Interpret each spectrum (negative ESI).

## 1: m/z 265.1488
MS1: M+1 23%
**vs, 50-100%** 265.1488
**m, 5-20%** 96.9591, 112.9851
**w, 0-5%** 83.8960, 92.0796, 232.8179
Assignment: Best ion formula, uncertain: C12H25O4S-. A better scan would help confirm this. Eluted at 455 s. Collision energy 25.

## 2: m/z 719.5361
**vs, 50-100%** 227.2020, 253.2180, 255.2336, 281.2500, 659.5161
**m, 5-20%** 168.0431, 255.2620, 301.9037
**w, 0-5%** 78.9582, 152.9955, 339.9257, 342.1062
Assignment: Best ion formula, uncertain: C38H76N2O8P-. (p = 0.83) The spectrum may be mixed. Eluted at 455 s. Collision energy 25.

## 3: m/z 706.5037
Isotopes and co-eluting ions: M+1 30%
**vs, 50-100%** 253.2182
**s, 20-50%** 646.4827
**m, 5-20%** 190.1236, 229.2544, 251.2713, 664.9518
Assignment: Mass differences fit C2H4O2 to 646.4827. Ion formula C37H73NO9P-; adduct and structure open. A better scan would help confirm this. (p = 0.93). Eluted at 456 s. Collision energy 25.

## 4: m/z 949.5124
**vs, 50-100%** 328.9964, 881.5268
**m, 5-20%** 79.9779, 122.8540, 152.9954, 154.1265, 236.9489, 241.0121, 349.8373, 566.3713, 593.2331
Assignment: Best ion formula, uncertain: C48H79NaO15P-. Another ion of the same compound would help confirm this. Eluted at 456 s. Collision energy 25.

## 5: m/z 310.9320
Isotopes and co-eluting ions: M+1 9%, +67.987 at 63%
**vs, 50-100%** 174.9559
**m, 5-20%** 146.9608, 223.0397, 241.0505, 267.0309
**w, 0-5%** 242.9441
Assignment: Likely inorganic or metal-containing ion. (p = 0.80). Eluted at 458 s. Collision energy 25.

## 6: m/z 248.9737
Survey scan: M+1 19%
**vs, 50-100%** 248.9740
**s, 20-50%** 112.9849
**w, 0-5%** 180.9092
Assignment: Likely inorganic or metal-containing ion. A better scan would help confirm this. (p = 0.78). Eluted at 458 s. Collision energy 25.

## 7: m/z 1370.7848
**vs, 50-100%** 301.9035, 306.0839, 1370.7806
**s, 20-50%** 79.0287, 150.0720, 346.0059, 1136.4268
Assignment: [M-H]- of C65H117N3O27; a weak lead is CCCCCCCCCCCCCC=CC(O)C(COC1OC(CO)C(OC2OC(CO)C(OC3OC(CO)C(O)C(O)C3NC(C)=O)C(OC3(C(=O)O)CC(O)C(NC(=O)CO)C(C(O)C(O)CO)O3)C2O)C(O)C1O)NC(=O)CCCCCCCCCCCCCCC or something close to it. Class: Sphingolipids. A better scan would help confirm this. (p = 0.52). Eluted at 459 s. Collision energy 25.
Structure candidates for C65H117N3O27 [M-H]-, most likely first: 0.35 CCCCCCCCCCCCCC=CC(O)C(COC1OC(CO)C(OC2OC(CO)C(OC3OC(CO)C(O)C(O)C3NC(C)=O)C(OC3(C(=O)O)CC(O)C(NC(=O)CO)C(C(O)C(O)CO)O3)C2O)C(O)C1O)NC(=O)CCCCCCCCCCCCCCC; 0.65 not listed

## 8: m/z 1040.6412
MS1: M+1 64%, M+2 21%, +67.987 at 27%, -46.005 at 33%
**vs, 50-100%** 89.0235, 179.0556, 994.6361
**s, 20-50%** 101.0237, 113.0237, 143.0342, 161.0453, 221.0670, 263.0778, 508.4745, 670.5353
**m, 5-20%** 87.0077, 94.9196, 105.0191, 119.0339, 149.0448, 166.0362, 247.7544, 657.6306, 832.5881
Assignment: Mass differences fit CH2O2 to 994.6361. Best ion formula, uncertain: C51H94NO20-. A better scan would help confirm this. Eluted at 460 s. Collision energy 25.

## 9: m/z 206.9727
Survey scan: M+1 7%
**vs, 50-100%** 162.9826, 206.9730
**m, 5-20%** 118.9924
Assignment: Likely inorganic or metal-containing ion. (p = 0.80). Eluted at 460 s. Collision energy 25.

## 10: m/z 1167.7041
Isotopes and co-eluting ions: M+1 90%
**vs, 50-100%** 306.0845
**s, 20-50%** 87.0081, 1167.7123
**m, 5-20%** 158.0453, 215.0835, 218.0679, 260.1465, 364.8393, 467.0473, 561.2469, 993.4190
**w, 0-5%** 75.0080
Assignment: Likely formula C57H104N2O22 ([M-H]-, ion C57H103N2O22-). (p = 0.86). Eluted at 460 s. Collision energy 25.
Structure candidates for C57H104N2O22 [M-H]-, most likely first: 0.43 CCCCCCCCCCCCCC=CC(O)C(COC1OC(CO)C(OC2OC(CO)C(O)C(OC3(C(=O)O)CC(O)C(NC(=O)CO)C(C(O)C(O)CO)O3)C2O)C(O)C1O)NC(=O)CCCCCCCCCCCCCCC; 0.57 not listed

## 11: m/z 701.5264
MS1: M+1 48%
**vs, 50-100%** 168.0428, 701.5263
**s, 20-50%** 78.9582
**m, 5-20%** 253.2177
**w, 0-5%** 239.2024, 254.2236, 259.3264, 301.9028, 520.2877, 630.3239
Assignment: Candidate ion formulas, none certain: C38H74N2O7P- (score 0.31, explains 51%). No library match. Eluted at 461 s. Collision energy 25.

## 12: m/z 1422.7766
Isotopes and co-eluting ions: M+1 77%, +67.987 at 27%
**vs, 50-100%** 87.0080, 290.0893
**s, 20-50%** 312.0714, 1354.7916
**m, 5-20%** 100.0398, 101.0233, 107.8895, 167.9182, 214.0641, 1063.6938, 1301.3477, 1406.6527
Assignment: [M-H+HCOONa]- of C65H117N3O26; a weak lead is CCCCCCCCCCCCCC=CC(O)C(COC1OC(CO)C(OC2OC(CO)C(OC3OC(COC4(C(=O)O)CC(O)C(NC(C)=O)C(C(O)C(O)CO)O4)C(O)C(O)C3NC(C)=O)C(O)C2O)C(O)C1O)NC(=O)CCCCCCCCCCCCCCC or something close to it. Class: Sphingolipids. Another ion of the same compound would help confirm this. (p = 0.52). Eluted at 462 s. Collision energy 25.

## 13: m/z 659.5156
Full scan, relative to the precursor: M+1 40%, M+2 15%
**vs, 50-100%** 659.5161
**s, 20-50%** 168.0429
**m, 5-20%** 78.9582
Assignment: Likely the lipid SM 31:1;O2 (C36H73N2O6P, [M-H]-). (p = 0.72). Eluted at 463 s. Collision energy 25.

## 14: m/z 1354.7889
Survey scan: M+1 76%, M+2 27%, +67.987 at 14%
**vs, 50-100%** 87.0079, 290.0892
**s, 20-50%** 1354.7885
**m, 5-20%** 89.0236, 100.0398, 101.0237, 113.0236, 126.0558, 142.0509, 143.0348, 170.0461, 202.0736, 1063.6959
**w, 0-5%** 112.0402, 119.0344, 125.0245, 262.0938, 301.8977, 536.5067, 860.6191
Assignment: [M-H]- of C65H117N3O26; a weak lead is CCCCCCCCCCCCCC=CC(O)C(COC1OC(CO)C(OC2OC(CO)C(OC3OC(COC4(C(=O)O)CC(O)C(NC(C)=O)C(C(O)C(O)CO)O4)C(O)C(O)C3NC(C)=O)C(O)C2O)C(O)C1O)NC(=O)CCCCCCCCCCCCCCC or something close to it. Class: Sphingolipids. (p = 0.53). Eluted at 463 s. Collision energy 25.
Structure candidates for C65H117N3O26 [M-H]-, most likely first: 0.30 GM2 d18:1/16:0, CCCCCCCCCCCCCC=CC(O)C(COC1OC(CO)C(OC2OC(CO)C(OC3OC(CO)C(O)C(O)C3NC(C)=O)C(OC3(C(=O)O)CC(O)C(NC(C)=O)C(C(O)C(O)CO)O3)C2O)C(O)C1O)NC(=O)CCCCCCCCCCCCCCC; 0.23 GM2 d20:1/14:0, CCCCCCCCCCCCCCCC=CC(O)C(COC1OC(CO)C(OC2OC(CO)C(OC3OC(CO)C(O)C(O)C3NC(C)=O)C(OC3(C(=O)O)CC(O)C(NC(C)=O)C(C(O)C(O)CO)O3)C2O)C(O)C1O)NC(=O)CCCCCCCCCCCCC; 0.03 CCCCCCCCCCCCCC=CC(O)C(COC1OC(CO)C(OC2OC(CO)C(OC3OC(COC4(C(=O)O)CC(O)C(NC(C)=O)C(C(O)C(O)CO)O4)C(O)C(O)C3NC(C)=O)C(O)C2O)C(O)C1O)NC(=O)CCCCCCCCCCCCCCC; 0.44 not listed

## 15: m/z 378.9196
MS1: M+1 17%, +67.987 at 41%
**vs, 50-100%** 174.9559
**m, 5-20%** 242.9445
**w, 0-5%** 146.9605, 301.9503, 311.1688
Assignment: Likely inorganic or metal-containing ion. (p = 0.80). Eluted at 464 s. Collision energy 25.

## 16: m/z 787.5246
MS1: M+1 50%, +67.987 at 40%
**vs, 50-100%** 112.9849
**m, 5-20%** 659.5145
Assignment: Best ion formula, uncertain: C39H77N2NaO10P-. Another ion of the same compound would help confirm this. Eluted at 465 s. Collision energy 25.

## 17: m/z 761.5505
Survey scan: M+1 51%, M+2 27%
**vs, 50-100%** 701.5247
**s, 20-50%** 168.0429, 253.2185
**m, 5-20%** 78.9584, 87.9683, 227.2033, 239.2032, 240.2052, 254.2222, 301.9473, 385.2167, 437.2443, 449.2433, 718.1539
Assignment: Likely formula C39H77N2O7P ([M+HCOO]-, ion C40H78N2O9P-). Class: Sphingolipids. (p = 0.91). Eluted at 465 s. Collision energy 25.

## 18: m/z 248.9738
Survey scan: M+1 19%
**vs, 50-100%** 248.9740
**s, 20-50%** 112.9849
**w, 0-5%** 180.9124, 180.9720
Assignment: Likely inorganic or metal-containing ion. A better scan would help confirm this. (p = 0.78). Eluted at 465 s. Collision energy 25.

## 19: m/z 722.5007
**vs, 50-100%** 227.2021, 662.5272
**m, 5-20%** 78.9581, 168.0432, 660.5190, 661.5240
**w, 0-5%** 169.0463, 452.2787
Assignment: A weak lead: PC 28:0, C36H72NO8P, [M+HCOO]-. (p = 0.67) The spectrum may be mixed. Eluted at 469 s. Collision energy 25.

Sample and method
Species: Homo sapiens
Acquired on: ABI Sciex 6600 TripleTOF
Sample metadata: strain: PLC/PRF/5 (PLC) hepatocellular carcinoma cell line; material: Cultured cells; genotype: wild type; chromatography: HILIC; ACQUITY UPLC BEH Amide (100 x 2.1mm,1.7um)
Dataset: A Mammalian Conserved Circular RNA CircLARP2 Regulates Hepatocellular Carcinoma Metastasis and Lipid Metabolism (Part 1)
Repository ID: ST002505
